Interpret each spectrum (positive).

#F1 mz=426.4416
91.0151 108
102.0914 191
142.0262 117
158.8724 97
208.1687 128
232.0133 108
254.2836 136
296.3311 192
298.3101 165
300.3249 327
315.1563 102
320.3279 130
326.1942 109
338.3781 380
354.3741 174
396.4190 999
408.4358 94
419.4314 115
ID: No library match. Candidate ion formulas, none certain: C26H56N3O+ (score 0.20, explains 61%). RT = 54.8 min

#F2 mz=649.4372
107.0489 43 C7H7O+
121.0647 22
135.0804 225 C9H11O+
149.0960 107 C10H13O+
191.1429 999 C13H19O+
326.1637 39
593.3783 92 C37H54O4P+ loss of C4H8
ID: Ion formula probably C41H62O4P+. Class: Benzene and substituted derivatives. RT = 54.9 min

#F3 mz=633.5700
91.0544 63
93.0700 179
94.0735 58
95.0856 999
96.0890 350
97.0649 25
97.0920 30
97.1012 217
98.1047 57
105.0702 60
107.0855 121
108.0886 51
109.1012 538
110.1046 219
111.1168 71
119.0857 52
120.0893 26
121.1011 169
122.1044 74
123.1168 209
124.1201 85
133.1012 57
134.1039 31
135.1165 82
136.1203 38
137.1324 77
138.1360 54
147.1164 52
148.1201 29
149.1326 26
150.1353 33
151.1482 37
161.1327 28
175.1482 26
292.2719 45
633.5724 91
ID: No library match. No confident formula. By mass alone: 147.1164 C11H15+, 137.1324 C10H17+, 135.1165 C10H15+, 133.1012 C10H13+, 123.1168 C9H15+, 121.1011 C9H13+, 119.0857 C9H11+, 111.1168 C8H15+, 109.1012 C8H13+, 107.0855 C8H11+, 105.0702 C8H9+, 97.1012 C7H13+, 95.0856 C7H11+, 93.0700 C7H9+, 91.0544 C7H7+. RT = 54.4 min

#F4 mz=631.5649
91.0543 24 C7H7+
93.0700 74 C7H9+
95.0856 534 C7H11+
97.1013 219 C7H13+
99.0805 25 C6H11O+
105.0700 39 C8H9+
107.0856 66 C8H11+
109.1013 411 C8H13+
111.0809 14
111.1170 76 C8H15+
113.0961 41 C7H13O+
119.0856 43 C9H11+
121.1012 121 C9H13+
123.1169 214 C9H15+
125.1326 21 C9H17+
133.1014 46 C10H13+
135.1169 86 C10H15+
137.1325 64 C10H17+
139.1117 40 C9H15O+
147.1165 42 C11H15+
149.1324 43 C11H17+
151.1482 34 C11H19+
161.1322 46 C12H17+
163.1482 29 C12H19+
165.1638 38 C12H21+
175.1485 35 C13H19+
177.1639 25 C13H21+
179.1788 15
189.1646 15
191.1804 20
249.2577 18
265.2510 16
267.2683 85 C18H35O+
273.2575 45 C20H33+
291.2679 83 C20H35O+
631.5657 999 precursor
ID: Ion formula probably C41H75O4+. RT = 54.9 min

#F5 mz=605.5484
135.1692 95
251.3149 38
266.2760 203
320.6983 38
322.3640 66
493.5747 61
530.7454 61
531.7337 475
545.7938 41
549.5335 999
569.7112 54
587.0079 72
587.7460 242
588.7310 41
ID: Composition C39H73O4+; not identified further. This scan alone may not settle the call. RT = 53.5 min

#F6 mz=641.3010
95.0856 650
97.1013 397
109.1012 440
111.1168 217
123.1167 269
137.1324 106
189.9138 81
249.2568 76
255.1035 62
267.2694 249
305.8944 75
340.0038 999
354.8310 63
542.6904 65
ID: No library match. No confident formula. By mass alone: 137.1324 C10H17+, 123.1167 C9H15+, 111.1168 C8H15+, 109.1012 C8H13+, 97.1013 C7H13+, 95.0856 C7H11+. RT = 53.8 min

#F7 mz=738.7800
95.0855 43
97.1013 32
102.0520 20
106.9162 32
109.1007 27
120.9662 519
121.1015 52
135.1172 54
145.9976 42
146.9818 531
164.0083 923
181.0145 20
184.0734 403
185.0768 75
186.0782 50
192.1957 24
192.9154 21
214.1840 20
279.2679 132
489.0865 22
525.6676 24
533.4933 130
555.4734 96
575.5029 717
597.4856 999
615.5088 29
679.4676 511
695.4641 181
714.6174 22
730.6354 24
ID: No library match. No confident formula. By mass alone: 135.1172 C10H15+, 121.1015 C9H13+. RT = 54.9 min

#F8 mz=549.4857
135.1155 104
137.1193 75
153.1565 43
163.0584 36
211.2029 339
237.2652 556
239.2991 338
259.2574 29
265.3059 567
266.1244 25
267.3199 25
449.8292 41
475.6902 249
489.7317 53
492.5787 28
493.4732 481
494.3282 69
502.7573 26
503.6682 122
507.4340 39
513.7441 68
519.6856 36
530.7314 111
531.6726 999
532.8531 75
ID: Composition C35H65O4+; not identified further. This scan alone may not settle the call. RT = 53.6 min

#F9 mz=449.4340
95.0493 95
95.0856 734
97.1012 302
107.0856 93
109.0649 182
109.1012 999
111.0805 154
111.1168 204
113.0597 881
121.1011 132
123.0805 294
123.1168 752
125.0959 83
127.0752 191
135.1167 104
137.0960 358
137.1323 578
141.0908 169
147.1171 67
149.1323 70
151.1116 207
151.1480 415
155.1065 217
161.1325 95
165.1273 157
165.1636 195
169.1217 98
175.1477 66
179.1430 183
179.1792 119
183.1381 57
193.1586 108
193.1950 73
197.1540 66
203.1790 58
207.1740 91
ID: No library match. Candidate ion formulas, none certain: C30H57O2+ (score 0.76, explains 100%). Under C30H57O2+: fragment formulas: 207.1740 C14H23O+, 203.1790 C15H23+, 197.1540 C12H21O2+, 193.1950 C14H25+, 193.1586 C13H21O+, 183.1381 C11H19O2+, 179.1792 C13H23+, 179.1430 C12H19O+, 175.1477 C13H19+, 169.1217 C10H17O2+, 165.1636 C12H21+, 165.1273 C11H17O+, 161.1325 C12H17+, 155.1065 C9H15O2+, 151.1480 C11H19+, 151.1116 C10H15O+, 149.1323 C11H17+, 147.1171 C11H15+, 141.0908 C8H13O2+, 137.1323 C10H17+, 137.0960 C9H13O+, 135.1167 C10H15+, 127.0752 C7H11O2+, 125.0959 C8H13O+, 123.1168 C9H15+, 123.0805 C8H11O+, 121.1011 C9H13+, 113.0597 C6H9O2+, 111.1168 C8H15+, 111.0805 C7H11O+, 109.1012 C8H13+, 109.0649 C7H9O+, 107.0856 C8H11+, 97.1012 C7H13+, 95.0856 C7H11+, 95.0493 C6H7O+. RT = 54.5 min

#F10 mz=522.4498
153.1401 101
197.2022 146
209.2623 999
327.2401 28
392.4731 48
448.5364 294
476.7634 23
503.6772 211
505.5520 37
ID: Composition C32H60NO4+; not identified further. This scan alone may not settle the call. Some main peaks are unassigned, so the spectrum may be mixed. RT = 53.6 min

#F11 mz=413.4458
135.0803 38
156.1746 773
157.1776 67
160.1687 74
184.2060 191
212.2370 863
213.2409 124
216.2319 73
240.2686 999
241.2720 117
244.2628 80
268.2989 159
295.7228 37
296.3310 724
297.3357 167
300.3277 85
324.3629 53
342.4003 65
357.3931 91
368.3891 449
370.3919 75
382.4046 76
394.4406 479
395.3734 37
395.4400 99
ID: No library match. Candidate ion formulas, none certain: C26H57N2O+ (score 0.43, explains 72%). Neutral losses: C2H7N to 368.3891. By mass alone: 160.1687 C9H22NO+, 156.1746 C10H22N+. RT = 54.9 min

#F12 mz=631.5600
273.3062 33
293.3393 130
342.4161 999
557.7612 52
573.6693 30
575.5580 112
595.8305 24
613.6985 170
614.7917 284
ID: Ion formula probably C41H75O4+. This scan alone may not settle the call. Some main peaks are unassigned, so the spectrum may be mixed. RT = 53.9 min

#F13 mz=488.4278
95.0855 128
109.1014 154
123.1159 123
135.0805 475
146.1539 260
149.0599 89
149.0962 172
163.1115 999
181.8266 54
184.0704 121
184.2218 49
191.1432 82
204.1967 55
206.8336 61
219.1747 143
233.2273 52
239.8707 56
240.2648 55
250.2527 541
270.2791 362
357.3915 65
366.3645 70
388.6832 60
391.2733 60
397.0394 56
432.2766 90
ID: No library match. Candidate ion formulas, none certain: C28H58NO5+ (score 0.26, explains 74%). By mass alone: 146.1539 C8H20NO+, 109.1014 C8H13+, 95.0855 C7H11+. RT = 54.1 min

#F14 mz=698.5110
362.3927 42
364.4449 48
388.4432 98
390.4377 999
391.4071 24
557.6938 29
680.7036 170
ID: Composition C39H73NO7P+; not identified further. This scan alone may not settle the call. RT = 54.8 min

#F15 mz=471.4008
95.0856 165 C7H11+
97.1014 132 C7H13+
99.1082 63
107.0335 129 C3H7O4+
109.1017 204 C8H13+
111.1173 89 C8H15+
117.0184 356 C4H5O4+
121.1019 103 C9H13+
123.1167 190 C9H15+
133.1694 68
135.0287 807 C4H7O5+
135.0809 201 C9H11O+
137.1320 141 C10H17+
143.0797 66
149.0596 288 C9H9O2+
149.0974 87
163.1129 105
175.1120 123 C12H15O+
177.0908 130 C11H13O2+
193.1127 71
195.8119 90
201.1281 151 C14H17O+
219.1372 137 C14H19O2+
328.0576 64
354.3716 136
359.0696 397
359.1745 79
397.3447 156
401.2228 97
415.1325 353
415.2392 999
415.3578 267
453.4131 100
ID: Ion formula probably C28H55O5+. This scan alone may not settle the call. RT = 54.1 min.
Structure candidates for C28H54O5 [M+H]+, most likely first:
  didodecyl 2-hydroxybutanedioate, CCCCCCCCCCCCOC(=O)CC(O)C(=O)OCCCCCCCCCCCC (10%)
  bis(2-butyloctyl) 2-hydroxybutanedioate, CCCCCCC(CCCC)COC(=O)CC(O)C(=O)OCC(CCCC)CCCCCC (3%)
  bis(10-methylundecyl) 2-hydroxybutanedioate, CC(C)CCCCCCCCCOC(=O)CC(O)C(=O)OCCCCCCCCCC(C)C (3%)
  none of these (84%)

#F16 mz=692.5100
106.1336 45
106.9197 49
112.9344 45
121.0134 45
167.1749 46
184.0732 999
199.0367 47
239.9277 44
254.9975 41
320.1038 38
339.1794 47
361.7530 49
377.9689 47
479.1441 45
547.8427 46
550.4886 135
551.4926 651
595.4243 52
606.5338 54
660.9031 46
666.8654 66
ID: Likely inorganic or metal-containing ion. This scan alone may not settle the call. RT = 53.7 min

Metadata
Organism or sample type: Homo sapiens
Acquired on: LTQ Orbitrap Velos
Preparation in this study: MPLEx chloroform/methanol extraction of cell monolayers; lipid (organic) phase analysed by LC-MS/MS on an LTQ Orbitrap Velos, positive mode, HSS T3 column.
Sample metadata: time: 12 h; material: primary human airway epithelial cells; treatment: mock infection; method: lipidomics LC-MS/MS positive mode, HSS T3 column, LTQ Orbitrap Velos
Project: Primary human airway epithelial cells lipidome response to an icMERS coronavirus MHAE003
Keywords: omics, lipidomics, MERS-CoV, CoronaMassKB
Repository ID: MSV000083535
